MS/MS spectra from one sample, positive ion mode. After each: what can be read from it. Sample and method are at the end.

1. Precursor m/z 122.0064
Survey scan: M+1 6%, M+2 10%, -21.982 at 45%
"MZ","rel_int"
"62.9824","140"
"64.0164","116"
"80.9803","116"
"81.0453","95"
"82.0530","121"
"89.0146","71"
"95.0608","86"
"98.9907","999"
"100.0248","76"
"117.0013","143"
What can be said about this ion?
Reads as magnesium adduct ion (MgC2H5NO2Na+). Estimated probability 0.70. It comes off at 1488 s. CE 35.

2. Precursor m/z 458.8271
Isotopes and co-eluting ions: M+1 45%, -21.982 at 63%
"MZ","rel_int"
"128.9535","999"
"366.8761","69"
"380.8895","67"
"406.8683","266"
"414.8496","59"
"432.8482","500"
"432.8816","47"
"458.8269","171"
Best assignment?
Likely inorganic or metal-containing ion. Estimated probability 0.80. It comes off at 1456 s. CE 35.

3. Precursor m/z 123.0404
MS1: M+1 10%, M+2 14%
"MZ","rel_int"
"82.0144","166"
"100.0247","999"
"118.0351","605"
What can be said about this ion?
Reads as magnesium adduct ion (MgC4H7N2O+). Estimated probability 0.90. It comes off at 1500 s. CE 35.

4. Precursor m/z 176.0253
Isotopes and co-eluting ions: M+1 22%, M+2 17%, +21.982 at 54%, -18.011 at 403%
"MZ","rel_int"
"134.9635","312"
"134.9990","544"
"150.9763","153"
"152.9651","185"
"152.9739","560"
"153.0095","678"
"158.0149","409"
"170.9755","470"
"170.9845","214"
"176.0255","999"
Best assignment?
Likely inorganic or metal-containing ion. Estimated probability 0.65. It comes off at 1419 s. CE 35.

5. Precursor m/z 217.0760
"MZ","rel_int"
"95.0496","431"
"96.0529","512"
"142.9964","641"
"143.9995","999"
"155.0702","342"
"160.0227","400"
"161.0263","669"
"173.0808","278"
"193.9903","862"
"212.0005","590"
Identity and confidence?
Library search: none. No confident formula. Low-mass fragments fit 155.0702 C8H11O3+, 95.0496 C6H7O+. The spectrum may be mixed. It comes off at 1280 s. CE 35.

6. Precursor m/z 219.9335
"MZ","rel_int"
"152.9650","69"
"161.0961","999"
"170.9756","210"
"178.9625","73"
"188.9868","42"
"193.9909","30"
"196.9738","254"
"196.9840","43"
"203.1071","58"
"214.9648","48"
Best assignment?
Likely inorganic or metal-containing ion. Estimated probability 0.65. It comes off at 1231 s. CE 35.

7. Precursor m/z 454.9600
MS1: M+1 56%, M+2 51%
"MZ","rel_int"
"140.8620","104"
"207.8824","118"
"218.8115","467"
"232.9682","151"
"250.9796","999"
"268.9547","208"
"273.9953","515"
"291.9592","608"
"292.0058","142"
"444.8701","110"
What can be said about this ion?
Likely inorganic or metal-containing ion. Estimated probability 0.80. It comes off at 1365 s. CE 35.

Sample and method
Acquired on: Q Exactive
Preparation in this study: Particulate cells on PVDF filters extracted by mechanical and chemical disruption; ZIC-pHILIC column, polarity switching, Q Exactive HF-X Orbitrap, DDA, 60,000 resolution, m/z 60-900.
Method: HILIC positive mode DDA
Material: marine particulate matter on filter
Dose: 90 nM
Latitude and longitude as deposited: 48.15 N, 123.01 W
Time: 0 hours
Treatment: 13C7,15N-labelled homarine
Setting: Puget Sound seawater, 8 m depth, summer
Study: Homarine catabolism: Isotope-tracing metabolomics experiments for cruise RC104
